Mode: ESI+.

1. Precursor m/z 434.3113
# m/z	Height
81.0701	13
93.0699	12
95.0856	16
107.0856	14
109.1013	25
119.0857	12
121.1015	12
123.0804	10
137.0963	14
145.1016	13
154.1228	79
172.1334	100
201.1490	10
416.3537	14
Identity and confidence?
Composition C22H44NO7+; not identified further. This scan alone may not settle the call. Retention time: 637 s.
Fragment ions: 81.0701 C6H9+; 93.0699 C7H9+; 95.0856 C7H11+; 107.0856 C8H11+; 109.1013 C8H13+; 119.0857 C9H11+; 121.1015 C9H13+; 123.0804 C8H11O+; 137.0963 C9H13O+; 145.1016 C11H13+; 154.1228 C9H16NO+; 172.1334 C9H18NO2+; 201.1490 C11H21O3+

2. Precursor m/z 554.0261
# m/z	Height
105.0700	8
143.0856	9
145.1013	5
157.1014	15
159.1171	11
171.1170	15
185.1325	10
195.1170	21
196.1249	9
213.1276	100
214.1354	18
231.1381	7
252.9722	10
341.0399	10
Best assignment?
Small ions: 171.1170 C13H15+, 159.1171 C12H15+, 157.1014 C12H13+, 145.1013 C11H13+, 143.0856 C11H11+, 105.0700 C8H9+. Retention time: 631 s.

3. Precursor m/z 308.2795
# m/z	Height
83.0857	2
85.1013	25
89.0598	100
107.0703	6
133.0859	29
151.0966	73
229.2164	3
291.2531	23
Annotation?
[M+NH4]+ of C16H34O4; a weak lead is 2-[2-(2-decoxyethoxy)ethoxy]ethanol, CCCCCCCCCCOCCOCCOCCO or something close to it. Retention time: 626 s.
Fragment ions: 85.1013 C6H13+; 107.0703 C4H11O3+; 151.0966 C6H15O4+; 291.2531 C16H35O4+
Chance of each structure for C16H34O4 [M+NH4]+: 2-[2-(2-decoxyethoxy)ethoxy]ethanol, CCCCCCCCCCOCCOCCOCCO: 0.56; 2-[2-[2-(8-methylnonoxy)ethoxy]ethoxy]ethanol, CC(C)CCCCCCCOCCOCCOCCO: 0.11; none of these: 0.33

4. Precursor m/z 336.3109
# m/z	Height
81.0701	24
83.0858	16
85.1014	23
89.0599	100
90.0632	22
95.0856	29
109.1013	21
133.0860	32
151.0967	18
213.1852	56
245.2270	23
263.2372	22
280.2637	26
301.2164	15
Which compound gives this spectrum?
Ion C18H42NO4+, likely [M+NH4]+ of C18H38O4; structure open. Retention time: 627 s.
Fragment ions: 81.0701 C6H9+; 83.0858 C6H11+; 85.1014 C6H13+; 95.0856 C7H11+; 109.1013 C8H13+; 151.0967 C6H15O4+

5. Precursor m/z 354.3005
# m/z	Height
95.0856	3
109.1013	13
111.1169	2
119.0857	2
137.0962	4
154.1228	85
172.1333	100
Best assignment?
[M+H]+ of C21H39NO3; a weak lead is 2-[1-[(dodecanoylamino)methyl]cyclohexyl]acetic acid, CCCCCCCCCCCC(=O)NCC1(CC(=O)O)CCCCC1 or something close to it. Retention time: 642 s.
Fragment ions: 109.1013 C8H13+; 154.1228 C9H16NO+; 172.1333 C9H18NO2+
Chance of each structure for C21H39NO3 [M+H]+: 2-[1-[(dodecanoylamino)methyl]cyclohexyl]acetic acid, CCCCCCCCCCCC(=O)NCC1(CC(=O)O)CCCCC1: 0.50; none of these: 0.50

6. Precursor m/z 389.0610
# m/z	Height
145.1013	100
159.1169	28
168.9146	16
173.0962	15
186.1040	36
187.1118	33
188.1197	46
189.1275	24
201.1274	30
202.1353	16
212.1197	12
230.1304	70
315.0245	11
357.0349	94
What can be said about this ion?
Candidate ion formulas, none certain: C17H18BrN4O2+ 0.59. Top candidate: [M+H]+ of C17H17BrN4O2. If C17H18BrN4O2+: peaks explained: 357.0349 C16H14BrN4O+, 315.0245 C14H12BrN4+, 201.1274 C14H17O+, 189.1275 C13H17O+, 187.1118 C13H15O+, 173.0962 C12H13O+, 159.1169 C12H15+, 145.1013 C11H13+. Precursor loses CH4O to 357.0349. Retention time: 636 s.

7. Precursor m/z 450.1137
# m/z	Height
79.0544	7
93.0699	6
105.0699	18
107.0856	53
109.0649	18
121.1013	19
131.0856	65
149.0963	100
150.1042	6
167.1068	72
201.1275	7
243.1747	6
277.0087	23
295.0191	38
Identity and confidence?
Candidate ion formulas, none certain: C15H26NNaO11P+ 0.17. Small ions: 167.1068 C10H15O2+, 149.0963 C10H13O+, 131.0856 C10H11+, 121.1013 C9H13+, 109.0649 C7H9O+, 107.0856 C8H11+, 105.0699 C8H9+, 93.0699 C7H9+, 79.0544 C6H7+. Retention time: 632 s.

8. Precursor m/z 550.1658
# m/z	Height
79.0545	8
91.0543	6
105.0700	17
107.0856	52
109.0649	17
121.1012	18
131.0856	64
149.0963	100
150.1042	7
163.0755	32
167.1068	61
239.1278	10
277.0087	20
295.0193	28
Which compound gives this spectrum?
Small ions: 167.1068 C10H15O2+, 149.0963 C10H13O+, 131.0856 C10H11+, 121.1012 C9H13+, 109.0649 C7H9O+, 107.0856 C8H11+, 105.0700 C8H9+, 91.0543 C7H7+, 79.0545 C6H7+. Retention time: 639 s.

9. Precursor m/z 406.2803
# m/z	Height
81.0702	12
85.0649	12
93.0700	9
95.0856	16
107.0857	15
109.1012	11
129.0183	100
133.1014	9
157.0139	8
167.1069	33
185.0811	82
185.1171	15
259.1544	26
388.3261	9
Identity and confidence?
Tentative composition C20H40NO7+. This scan alone may not settle the call. Retention time: 644 s.
Fragment ions: 81.0702 C6H9+; 85.0649 C5H9O+; 93.0700 C7H9+; 95.0856 C7H11+; 107.0857 C8H11+; 109.1012 C8H13+; 129.0183 C5H5O4+; 133.1014 C10H13+; 157.0139 C6H5O5+; 167.1069 C10H15O2+; 185.0811 C9H13O4+; 185.1171 C10H17O3+; 259.1544 C13H23O5+

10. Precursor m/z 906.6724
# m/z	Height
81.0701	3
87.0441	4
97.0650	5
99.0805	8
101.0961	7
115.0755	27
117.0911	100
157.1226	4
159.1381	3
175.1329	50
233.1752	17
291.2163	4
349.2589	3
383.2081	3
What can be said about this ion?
[M+NH4]+ of C45H92O16, probably CC(O)COC(C)COC(C)COC(C)COC(C)COC(C)COC(C)COC(C)COC(C)COC(C)COC(C)COC(C)COC(C)COC(C)COC(C)CO. Likely class: Organooxygen compounds. Retention time: 636 s.
Fragment ions: 87.0441 C4H7O2+; 97.0650 C6H9O+; 99.0805 C6H11O+; 101.0961 C6H13O+; 115.0755 C6H11O2+; 117.0911 C6H13O2+; 175.1329 C9H19O3+; 233.1752 C12H25O4+; 291.2163 C15H31O5+
Chance of each structure for C45H92O16 [M+NH4]+: CC(O)COC(C)COC(C)COC(C)COC(C)COC(C)COC(C)COC(C)COC(C)COC(C)COC(C)COC(C)COC(C)COC(C)COC(C)CO: 0.77; none of these: 0.23

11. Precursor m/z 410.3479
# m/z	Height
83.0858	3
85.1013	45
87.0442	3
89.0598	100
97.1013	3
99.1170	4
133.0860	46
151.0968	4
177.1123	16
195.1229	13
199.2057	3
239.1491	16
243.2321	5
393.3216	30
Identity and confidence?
[M+NH4]+ of C21H44O6; a weak lead is 2-[2-[2-[2-(2-undecoxyethoxy)ethoxy]ethoxy]ethoxy]ethanol, CCCCCCCCCCCOCCOCCOCCOCCOCCO or something close to it. Likely class: Organooxygen compounds. Retention time: 643 s.
Fragment ions: 85.1013 C6H13+; 151.0968 C6H15O4+; 195.1229 C8H19O5+; 239.1491 C10H23O6+; 393.3216 C21H45O6+
Chance of each structure for C21H44O6 [M+NH4]+: 2-[2-[2-[2-(2-undecoxyethoxy)ethoxy]ethoxy]ethoxy]ethanol, CCCCCCCCCCCOCCOCCOCCOCCOCCO: 0.65; CC(C)CCCCCCCCOCCOCCOCCOCCOCCO: 0.05; none of these: 0.30

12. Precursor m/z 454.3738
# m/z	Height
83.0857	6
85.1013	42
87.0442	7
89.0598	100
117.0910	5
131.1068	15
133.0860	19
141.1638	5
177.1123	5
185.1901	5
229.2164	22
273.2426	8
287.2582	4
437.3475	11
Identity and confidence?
[M+NH4]+ of C23H48O7; a weak lead is CCCCCCCCCCCOCCOCCOCCOCCOCCOCCO or something close to it. Likely class: Organooxygen compounds. Retention time: 638 s.
Fragment ions: 83.0857 C6H11+; 85.1013 C6H13+; 87.0442 C4H7O2+; 89.0598 C4H9O2+; 117.0910 C6H13O2+; 131.1068 C7H15O2+; 133.0860 C6H13O3+; 141.1638 C10H21+; 177.1123 C8H17O4+; 185.1901 C12H25O+; 229.2164 C14H29O2+; 437.3475 C23H49O7+

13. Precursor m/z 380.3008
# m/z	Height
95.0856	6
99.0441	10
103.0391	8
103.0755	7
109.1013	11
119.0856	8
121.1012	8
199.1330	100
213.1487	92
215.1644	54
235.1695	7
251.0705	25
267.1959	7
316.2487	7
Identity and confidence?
Ion C19H42NO6+, likely [M+NH4]+ of C19H38O6; structure open. Much of the strong signal is not assigned to this ion. Retention time: 632 s.

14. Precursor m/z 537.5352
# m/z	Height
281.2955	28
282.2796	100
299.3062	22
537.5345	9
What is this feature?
Likely N-[2-(hexadecanoylamino)ethyl]hexadecanamide, CCCCCCCCCCCCCCCC(=O)NCCNC(=O)CCCCCCCCCCCCCCC or a close isomer (C34H68N2O2, [M+H]+). Likely class: Fatty Acyls. Retention time: 643 s.
Fragment ions: 281.2955 C18H37N2+; 282.2796 C18H36NO+; 299.3062 C18H39N2O+; 537.5345 precursor
Chance of each structure for C34H68N2O2 [M+H]+: N-[2-(hexadecanoylamino)ethyl]hexadecanamide, CCCCCCCCCCCCCCCC(=O)NCCNC(=O)CCCCCCCCCCCCCCC: 0.73; 2-hexyl-N-[2-(2-hexyldecanoylamino)ethyl]decanamide, CCCCCCCCC(CCCCCC)C(=O)NCCNC(=O)C(CCCCCC)CCCCCCCC: 0.04; none of these: 0.23

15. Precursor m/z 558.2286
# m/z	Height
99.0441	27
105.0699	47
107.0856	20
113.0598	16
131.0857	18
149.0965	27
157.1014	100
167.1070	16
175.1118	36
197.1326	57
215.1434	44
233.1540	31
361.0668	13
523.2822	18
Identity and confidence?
Candidate ion formulas, none certain: C36H32NO5+ 0.30. Small ions: 167.1070 C10H15O2+, 157.1014 C12H13+, 149.0965 C10H13O+, 131.0857 C10H11+, 113.0598 C6H9O2+, 107.0856 C8H11+, 105.0699 C8H9+, 99.0441 C5H7O2+. Retention time: 637 s.

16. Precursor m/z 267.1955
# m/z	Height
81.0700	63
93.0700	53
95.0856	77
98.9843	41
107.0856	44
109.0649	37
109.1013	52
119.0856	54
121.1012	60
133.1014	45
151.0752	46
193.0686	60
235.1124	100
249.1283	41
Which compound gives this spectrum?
Ion C16H27O3+, likely [M+H]+ of C16H26O3; structure open. Retention time: 640 s.
Fragment ions: 81.0700 C6H9+; 93.0700 C7H9+; 95.0856 C7H11+; 107.0856 C8H11+; 109.0649 C7H9O+; 109.1013 C8H13+; 119.0856 C9H11+; 121.1012 C9H13+; 133.1014 C10H13+; 151.0752 C9H11O2+
Chance of each structure for C16H26O3 [M+H]+: methyl 4-methoxytetradeca-5,7,10-trienoate, CCCC=CCC=CC=CC(CCC(=O)OC)OC: 0.06; 7-methoxypentadeca-8,10,13-trienoic acid, CC=CCC=CC=CC(CCCCCC(=O)O)OC: 0.04; none of these: 0.90

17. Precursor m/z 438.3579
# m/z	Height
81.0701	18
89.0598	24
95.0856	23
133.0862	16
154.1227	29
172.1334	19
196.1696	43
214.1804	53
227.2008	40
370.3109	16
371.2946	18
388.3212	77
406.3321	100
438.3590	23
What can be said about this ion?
Tentative composition C26H48NO4+. Retention time: 644 s.
Fragment ions: 81.0701 C6H9+; 95.0856 C7H11+; 154.1227 C9H16NO+; 172.1334 C9H18NO2+; 196.1696 C12H22NO+; 214.1804 C12H24NO2+; 227.2008 C14H27O2+; 370.3109 C25H40NO+; 371.2946 C25H39O2+; 388.3212 C25H42NO2+; 406.3321 C25H44NO3+; 438.3590 precursor

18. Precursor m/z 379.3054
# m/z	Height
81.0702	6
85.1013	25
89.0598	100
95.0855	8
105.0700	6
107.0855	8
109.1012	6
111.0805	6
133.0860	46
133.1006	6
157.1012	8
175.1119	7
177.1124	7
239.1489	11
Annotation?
[M+H]+ of C20H42O6; a weak lead is 2-[2-[2-[2-(2-decoxyethoxy)ethoxy]ethoxy]ethoxy]ethanol, CCCCCCCCCCOCCOCCOCCOCCOCCO or something close to it. Likely class: Organooxygen compounds. Retention time: 627 s.
Fragment ions: 81.0702 C6H9+; 85.1013 C6H13+; 89.0598 C4H9O2+; 95.0855 C7H11+; 105.0700 C8H9+; 107.0855 C8H11+; 109.1012 C8H13+; 111.0805 C7H11O+; 133.0860 C6H13O3+; 133.1006 C10H13+; 157.1012 C12H13+; 175.1119 C12H15O+; 177.1124 C8H17O4+; 239.1489 C10H23O6+
Chance of each structure for C20H42O6 [M+H]+: 2-[2-[2-[2-(2-decoxyethoxy)ethoxy]ethoxy]ethoxy]ethanol, CCCCCCCCCCOCCOCCOCCOCCOCCO: 0.60; CCCCCCC(C)CCOCCOCCOCCOCCOCCO: 0.06; none of these: 0.34

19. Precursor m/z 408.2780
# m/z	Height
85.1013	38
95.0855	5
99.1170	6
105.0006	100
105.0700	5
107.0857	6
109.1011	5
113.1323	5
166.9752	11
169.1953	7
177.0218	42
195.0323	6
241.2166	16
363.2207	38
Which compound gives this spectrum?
Ion C20H42NO5S+, likely [M+NH4]+ of C20H38O5S; structure open. Likely class: Carboxylic acids and derivatives. Retention time: 632 s.
Fragment ions: 85.1013 C6H13+; 95.0855 C7H11+; 99.1170 C7H15+; 105.0006 C3H5O2S+; 105.0700 C8H9+; 107.0857 C8H11+; 109.1011 C8H13+; 113.1323 C8H17+; 169.1953 C12H25+; 177.0218 C6H9O4S+; 195.0323 C6H11O5S+; 241.2166 C15H29O2+; 363.2207 C18H35O5S+

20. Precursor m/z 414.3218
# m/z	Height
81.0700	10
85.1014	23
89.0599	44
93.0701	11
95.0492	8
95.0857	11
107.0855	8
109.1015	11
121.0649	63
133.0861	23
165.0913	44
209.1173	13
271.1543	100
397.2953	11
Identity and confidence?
Ion C23H44NO5+, likely [M+NH4]+ of C23H40O5; structure open. Retention time: 645 s.
Fragment ions: 81.0700 C6H9+; 85.1014 C6H13+; 93.0701 C7H9+; 95.0492 C6H7O+; 95.0857 C7H11+; 107.0855 C8H11+; 109.1015 C8H13+; 121.0649 C8H9O+; 165.0913 C10H13O2+; 209.1173 C12H17O3+; 271.1543 C14H23O5+; 397.2953 C23H41O5+
Chance of each structure for C23H40O5 [M+NH4]+: CCCCCCC(C)(C)c1ccc(OCCOCCOCCOCCO)cc1: 0.30; none of these: 0.70

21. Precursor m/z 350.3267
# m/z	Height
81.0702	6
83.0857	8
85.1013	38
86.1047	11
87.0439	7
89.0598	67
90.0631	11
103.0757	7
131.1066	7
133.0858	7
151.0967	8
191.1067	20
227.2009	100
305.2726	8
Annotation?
Ion C19H44NO4+, likely [M+NH4]+ of C19H40O4; structure open. Retention time: 642 s.

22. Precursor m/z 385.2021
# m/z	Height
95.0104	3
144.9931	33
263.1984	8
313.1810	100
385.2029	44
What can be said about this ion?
Tentative composition C18H34NaO5S+. Retention time: 631 s.
Fragment ions: 144.9931 C3H6NaO3S+; 263.1984 C15H28NaO2+; 313.1810 C15H30NaO3S+; 385.2029 precursor
Chance of each structure for C18H34O5S [M+Na]+: CCCCCCCCCCCCOC(=O)CCS(=O)CCC(=O)O (in silico): 0.13; none of these: 0.87

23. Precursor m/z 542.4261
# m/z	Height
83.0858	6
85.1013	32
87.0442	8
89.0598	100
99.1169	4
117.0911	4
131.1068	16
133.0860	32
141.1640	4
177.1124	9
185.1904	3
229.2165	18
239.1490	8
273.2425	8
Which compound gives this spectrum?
[M+NH4]+ of C27H56O9; a weak lead is CCCCCCCCCCCOCCOCCOCCOCCOCCOCCOCCOCCO or something close to it. Retention time: 636 s.
Fragment ions: 83.0858 C6H11+; 85.1013 C6H13+; 87.0442 C4H7O2+; 89.0598 C4H9O2+; 131.1068 C7H15O2+; 133.0860 C6H13O3+; 177.1124 C8H17O4+; 229.2165 C14H29O2+; 239.1490 C10H23O6+; 273.2425 C16H33O3+

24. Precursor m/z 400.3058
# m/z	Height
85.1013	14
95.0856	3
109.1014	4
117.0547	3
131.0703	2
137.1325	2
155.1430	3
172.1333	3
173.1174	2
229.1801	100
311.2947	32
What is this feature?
Tentative composition C22H42NO5+. Retention time: 628 s.
Fragment ions: 85.1013 C6H13+; 229.1801 C13H25O3+; 311.2947 C20H39O2+

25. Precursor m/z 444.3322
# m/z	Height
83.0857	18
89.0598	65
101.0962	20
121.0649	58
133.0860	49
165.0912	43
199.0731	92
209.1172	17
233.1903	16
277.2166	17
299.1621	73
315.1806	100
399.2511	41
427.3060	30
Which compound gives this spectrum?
[M+NH4]+ of C24H42O6; a weak lead is CC(C)(C)CC(C)(C)c1ccc(OCCOCCOCCOCCOCCO)cc1 or something close to it. Likely class: Benzene and substituted derivatives. Retention time: 630 s.
Fragment ions: 83.0857 C6H11+; 101.0962 C6H13O+; 121.0649 C8H9O+; 165.0912 C10H13O2+; 209.1172 C12H17O3+; 233.1903 C16H25O+; 315.1806 C16H27O6+; 427.3060 C24H43O6+
Chance of each structure for C24H42O6 [M+NH4]+: CC(C)(C)CC(C)(C)c1ccc(OCCOCCOCCOCCOCCO)cc1: 0.35; none of these: 0.65

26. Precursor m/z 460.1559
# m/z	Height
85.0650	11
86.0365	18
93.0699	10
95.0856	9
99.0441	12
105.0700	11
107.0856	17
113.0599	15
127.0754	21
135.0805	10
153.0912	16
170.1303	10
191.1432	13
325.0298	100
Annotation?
Small ions: 153.0912 C9H13O2+, 135.0805 C9H11O+, 127.0754 C7H11O2+, 113.0599 C6H9O2+, 107.0856 C8H11+, 105.0700 C8H9+, 99.0441 C5H7O2+, 95.0856 C7H11+, 93.0699 C7H9+, 85.0650 C5H9O+. Retention time: 634 s.

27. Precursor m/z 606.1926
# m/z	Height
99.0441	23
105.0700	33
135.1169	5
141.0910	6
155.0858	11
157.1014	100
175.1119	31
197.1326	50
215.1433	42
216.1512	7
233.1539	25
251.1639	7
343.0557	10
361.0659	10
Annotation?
Candidate ion formulas, none certain: C23H38NNaO14P+ 0.17. Small ions: 157.1014 C12H13+, 155.0858 C12H11+, 141.0910 C8H13O2+, 135.1169 C10H15+, 105.0700 C8H9+, 99.0441 C5H7O2+. Retention time: 633 s.

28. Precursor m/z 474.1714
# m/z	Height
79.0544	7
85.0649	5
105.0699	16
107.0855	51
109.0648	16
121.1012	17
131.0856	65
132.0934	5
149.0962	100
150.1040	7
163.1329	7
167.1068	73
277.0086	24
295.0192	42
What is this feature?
Small ions: 167.1068 C10H15O2+, 163.1329 C8H19O3+, 149.0962 C10H13O+, 131.0856 C10H11+, 121.1012 C9H13+, 109.0648 C7H9O+, 107.0855 C8H11+, 105.0699 C8H9+, 85.0649 C5H9O+, 79.0544 C6H7+. Retention time: 632 s.

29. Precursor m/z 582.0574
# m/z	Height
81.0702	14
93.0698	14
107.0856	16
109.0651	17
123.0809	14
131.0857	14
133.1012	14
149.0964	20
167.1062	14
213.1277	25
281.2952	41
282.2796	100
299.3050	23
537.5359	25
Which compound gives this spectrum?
Small ions: 149.0964 C10H13O+, 133.1012 C10H13+, 131.0857 C10H11+, 123.0809 C8H11O+, 109.0651 C7H9O+, 107.0856 C8H11+, 93.0698 C7H9+, 81.0702 C6H9+. Retention time: 631 s.

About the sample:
Source given for the study: environmental samples
Instrument: Q Exactive
Study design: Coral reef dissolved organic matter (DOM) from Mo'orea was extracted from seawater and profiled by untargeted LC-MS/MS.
Setting: coral reef, Mo'orea
Method: Q Exactive LC-MS/MS, PPL extract
Material: seawater DOM (PPL extract)
Dataset: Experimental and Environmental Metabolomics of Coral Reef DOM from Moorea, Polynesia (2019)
